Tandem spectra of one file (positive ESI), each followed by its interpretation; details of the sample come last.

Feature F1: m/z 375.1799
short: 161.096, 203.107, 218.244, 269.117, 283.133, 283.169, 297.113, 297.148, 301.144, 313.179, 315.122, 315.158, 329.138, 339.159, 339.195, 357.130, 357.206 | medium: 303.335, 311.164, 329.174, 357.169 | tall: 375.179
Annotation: Losses from the precursor: 2 H2O to 339.159. It comes off at 535 s.

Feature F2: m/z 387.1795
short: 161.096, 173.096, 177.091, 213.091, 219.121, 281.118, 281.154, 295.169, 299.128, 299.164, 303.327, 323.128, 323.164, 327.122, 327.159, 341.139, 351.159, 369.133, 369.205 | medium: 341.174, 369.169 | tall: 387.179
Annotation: Losses from the precursor: 2 H2O to 351.159, CH2O2 to 341.174, C2H4O2 to 327.159, CH2O2 + H2O to 323.164. It comes off at 537 s.

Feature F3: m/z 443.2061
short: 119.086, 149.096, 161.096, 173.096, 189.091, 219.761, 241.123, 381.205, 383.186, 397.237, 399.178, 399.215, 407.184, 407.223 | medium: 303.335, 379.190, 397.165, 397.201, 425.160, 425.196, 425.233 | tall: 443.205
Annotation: Losses from the precursor: C2H6O to 397.165, C2H4O2 to 383.186. Fragments with one fitting formula: 119.086 C9H11+. It comes off at 542 s.

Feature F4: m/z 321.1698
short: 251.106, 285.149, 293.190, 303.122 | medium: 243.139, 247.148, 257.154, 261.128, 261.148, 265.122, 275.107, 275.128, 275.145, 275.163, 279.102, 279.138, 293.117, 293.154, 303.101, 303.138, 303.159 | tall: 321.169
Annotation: Losses from the precursor: 2 H2O to 285.149, CH2O2 + H2O to 257.154. It comes off at 546 s.

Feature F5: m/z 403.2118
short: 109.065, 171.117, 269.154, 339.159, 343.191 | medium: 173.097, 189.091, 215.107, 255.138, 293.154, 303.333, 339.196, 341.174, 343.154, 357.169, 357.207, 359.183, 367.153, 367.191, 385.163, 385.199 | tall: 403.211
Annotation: The ion is C23H31O6+. Confidence 0.94. It comes off at 548 s.
Fragment ions: 403.211: precursor; 367.191: C23H27O4+ loss of 2 H2O; 357.207: C22H29O4+ loss of CH2O2; 343.191: C21H27O4+ loss of C2H4O2; 339.196: C22H27O3+ loss of CH2O2 + H2O; 293.154: C20H21O2+; 255.138: C17H19O2+; 215.107: C14H15O2+; 189.091: C12H13O2+; 173.097: C12H13O+; 171.117: C13H15+; 109.065: C7H9O+

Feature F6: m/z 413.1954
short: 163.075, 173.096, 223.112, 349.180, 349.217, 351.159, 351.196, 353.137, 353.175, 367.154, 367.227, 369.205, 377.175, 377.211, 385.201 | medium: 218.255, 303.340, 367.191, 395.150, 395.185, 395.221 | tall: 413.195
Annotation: Losses from the precursor: H2O to 395.185, CH2O2 to 367.191, C2H6O to 367.154, CH2O2 + H2O to 349.180. It comes off at 553 s.

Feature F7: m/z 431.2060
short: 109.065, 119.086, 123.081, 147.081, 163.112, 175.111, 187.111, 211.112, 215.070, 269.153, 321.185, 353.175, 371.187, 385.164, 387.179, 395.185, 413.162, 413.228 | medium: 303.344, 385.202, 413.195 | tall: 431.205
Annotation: Losses from the precursor: CH2O2 to 385.202, C2H4O2 to 371.187. Fragments with one fitting formula: 119.086 C9H11+, 109.065 C7H9O+. It comes off at 555 s.

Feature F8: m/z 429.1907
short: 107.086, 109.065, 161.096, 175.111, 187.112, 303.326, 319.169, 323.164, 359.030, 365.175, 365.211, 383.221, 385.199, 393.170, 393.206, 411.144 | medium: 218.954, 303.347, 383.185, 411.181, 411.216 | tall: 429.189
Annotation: Fragments with one fitting formula: 109.065 C7H9O+, 107.086 C8H11+. It comes off at 555 s.

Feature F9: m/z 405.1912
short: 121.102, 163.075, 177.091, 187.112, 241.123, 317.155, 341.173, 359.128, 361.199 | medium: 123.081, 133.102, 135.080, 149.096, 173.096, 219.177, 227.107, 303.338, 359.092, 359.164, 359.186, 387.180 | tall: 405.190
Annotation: Fragments with one fitting formula: 149.096 C10H13O+, 133.102 C10H13+, 123.081 C8H11O+, 121.102 C9H13+. It comes off at 556 s.

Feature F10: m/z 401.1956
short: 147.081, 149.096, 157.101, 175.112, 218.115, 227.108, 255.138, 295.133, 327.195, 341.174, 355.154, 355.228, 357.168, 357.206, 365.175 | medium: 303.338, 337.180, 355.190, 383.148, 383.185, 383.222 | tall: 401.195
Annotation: Losses from the precursor: 2 H2O to 365.175, CH2O2 to 355.190, C2H6O to 355.154, C6H10O4 to 255.138. Fragments with one fitting formula: 157.101 C12H13+, 149.096 C10H13O+. It comes off at 558 s.

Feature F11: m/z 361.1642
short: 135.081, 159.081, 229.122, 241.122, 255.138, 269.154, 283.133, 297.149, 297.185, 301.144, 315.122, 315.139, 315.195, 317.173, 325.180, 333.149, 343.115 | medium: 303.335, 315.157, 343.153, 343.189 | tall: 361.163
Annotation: Losses from the precursor: C2H4O2 to 301.144, CH2O2 + H2O to 297.149, C5H8O4 to 229.122. It comes off at 559 s.

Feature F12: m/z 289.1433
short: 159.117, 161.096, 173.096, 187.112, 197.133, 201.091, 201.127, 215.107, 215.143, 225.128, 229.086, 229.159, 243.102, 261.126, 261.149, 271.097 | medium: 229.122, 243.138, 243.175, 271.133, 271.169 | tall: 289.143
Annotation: Losses from the precursor: H2O to 271.133, CH2O2 to 243.138, C2H6O to 243.102, C2H4O2 to 229.122. Fragments with one fitting formula: 159.117 C12H15+. It comes off at 561 s.

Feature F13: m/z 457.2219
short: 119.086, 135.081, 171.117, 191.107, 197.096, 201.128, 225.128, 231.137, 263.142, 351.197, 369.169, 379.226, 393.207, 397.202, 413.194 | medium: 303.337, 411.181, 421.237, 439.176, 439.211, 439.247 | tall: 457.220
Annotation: Losses from the precursor: C2H6O to 411.181, C2H4O2 to 397.202, CH2O2 + H2O to 393.207. Fragments with one fitting formula: 171.117 C13H15+, 119.086 C9H11+. It comes off at 562 s.

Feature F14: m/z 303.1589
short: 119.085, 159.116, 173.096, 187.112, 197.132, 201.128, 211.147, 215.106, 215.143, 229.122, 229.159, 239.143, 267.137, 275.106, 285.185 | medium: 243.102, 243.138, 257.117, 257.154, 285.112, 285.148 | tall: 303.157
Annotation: Losses from the precursor: H2O to 285.148, CH2O2 to 257.154, C2H6O to 257.117, C2H4O2 to 243.138. It comes off at 563 s.

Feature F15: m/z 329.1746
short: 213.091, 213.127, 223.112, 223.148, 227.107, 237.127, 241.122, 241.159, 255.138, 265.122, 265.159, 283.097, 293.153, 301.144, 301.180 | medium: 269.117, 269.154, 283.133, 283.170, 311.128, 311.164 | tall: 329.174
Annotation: Losses from the precursor: CH2O2 to 283.170, C2H6O to 283.133, C2H4O2 to 269.154, CH2O2 + H2O to 265.159. It comes off at 563 s.

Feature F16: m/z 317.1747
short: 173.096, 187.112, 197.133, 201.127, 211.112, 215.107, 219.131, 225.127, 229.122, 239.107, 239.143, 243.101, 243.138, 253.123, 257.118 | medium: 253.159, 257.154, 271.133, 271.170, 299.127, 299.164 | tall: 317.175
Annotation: The ion is C19H25O4+. Confidence 0.99. It comes off at 566 s.
Fragment ions: 317.175: precursor; 271.170: C18H23O2+ loss of CH2O2; 257.154: C17H21O2+ loss of C2H4O2; 257.118: C16H17O3+ loss of C3H8O; 253.123: C17H17O2+ loss of C2H8O2; 243.138: C16H19O2+ loss of C3H6O2; 239.107: C16H15O2+ loss of C3H10O2; 225.127: C16H17O+ loss of C3H8O3; 215.107: C14H15O2+; 211.112: C15H15O+; 201.127: C14H17O+; 197.133: C15H17+; 187.112: C13H15O+; 173.096: C12H13O+

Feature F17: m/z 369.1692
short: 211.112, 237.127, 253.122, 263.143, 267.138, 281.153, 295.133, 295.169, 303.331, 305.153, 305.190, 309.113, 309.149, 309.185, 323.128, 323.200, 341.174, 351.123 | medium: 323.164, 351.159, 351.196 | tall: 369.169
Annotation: Losses from the precursor: H2O to 351.159, CH2O2 to 323.164, C2H6O to 323.128, C2H4O2 to 309.149. It comes off at 567 s.

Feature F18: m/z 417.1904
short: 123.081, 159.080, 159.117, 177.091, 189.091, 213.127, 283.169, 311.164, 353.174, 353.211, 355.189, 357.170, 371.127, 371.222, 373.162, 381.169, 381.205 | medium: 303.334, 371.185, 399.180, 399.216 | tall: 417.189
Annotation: Losses from the precursor: C2H4O2 to 357.170. Fragments with one fitting formula: 159.117 C12H15+. It comes off at 568 s.

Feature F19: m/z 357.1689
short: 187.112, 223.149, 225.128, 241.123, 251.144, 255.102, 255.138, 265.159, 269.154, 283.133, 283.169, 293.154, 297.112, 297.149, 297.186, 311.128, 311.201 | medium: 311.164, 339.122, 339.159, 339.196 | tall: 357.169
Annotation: Losses from the precursor: CH2O2 to 311.164, C2H6O to 311.128, C2H4O2 to 297.149, C2H2O3 to 283.169. It comes off at 569 s.

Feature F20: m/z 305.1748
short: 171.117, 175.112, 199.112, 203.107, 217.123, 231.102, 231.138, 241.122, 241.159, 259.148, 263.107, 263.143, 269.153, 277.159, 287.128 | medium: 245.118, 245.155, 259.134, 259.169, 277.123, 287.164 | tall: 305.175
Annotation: The ion is C18H25O4+. It comes off at 571 s.

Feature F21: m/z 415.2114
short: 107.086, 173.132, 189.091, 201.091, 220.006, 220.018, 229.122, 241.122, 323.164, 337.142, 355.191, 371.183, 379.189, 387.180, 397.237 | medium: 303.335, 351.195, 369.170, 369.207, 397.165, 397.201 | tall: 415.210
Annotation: Losses from the precursor: CH2O2 to 369.207, C2H4O2 to 355.191. Fragments with one fitting formula: 107.086 C8H11+. It comes off at 572 s.

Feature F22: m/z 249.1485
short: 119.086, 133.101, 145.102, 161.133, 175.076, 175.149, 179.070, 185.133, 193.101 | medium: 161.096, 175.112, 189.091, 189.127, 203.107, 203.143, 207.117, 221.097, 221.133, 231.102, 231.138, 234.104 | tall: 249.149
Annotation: Ion C15H21O3+, likely [M+H]+ of C15H20O3; structure open. Confidence 0.83. It comes off at 573 s.
Fragment ions: 249.149: precursor; 231.138: C15H19O2+ loss of H2O; 203.143: C14H19O+ loss of CH2O2; 203.107: C13H15O2+ loss of C2H6O; 189.127: C13H17O+ loss of C2H4O2; 189.091: C12H13O2+ loss of C3H8O; 185.133: C14H17+ loss of CH2O2 + H2O; 179.070: C10H11O3+ loss of C5H10; 175.149: C13H19+ loss of C2H2O3; 175.112: C12H15O+ loss of C3H6O2; 175.076: C11H11O2+ loss of C4H10O; 161.133: C12H17+ loss of C3H4O3; 161.096: C11H13O+ loss of C4H8O2; 145.102: C11H13+; 133.101: C10H13+; 119.086: C9H11+
Candidates for C15H20O3 [M+H]+, with the chance of each: Terrecyclic Acid, C=C1C(=O)CC2C3CCC(C(=O)O)C12CC3(C)C: 0.15; CC1CC2OC(=O)C(C)C2CC2(C)CC(=O)C=C12: 0.07; C=C1C(=O)CC2C3CCC(C(=O)O)C12C(C)(C)C3: 0.05; other: 0.73

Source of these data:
Mass spectrometer: Orbitrap QExactive HF
Preparation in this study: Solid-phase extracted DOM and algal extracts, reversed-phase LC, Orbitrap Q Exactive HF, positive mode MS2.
Sample metadata: run type: standard; material: Suwannee River NOM reference standard
Data set: DOM Interlab-LCMS 2021 - lab15
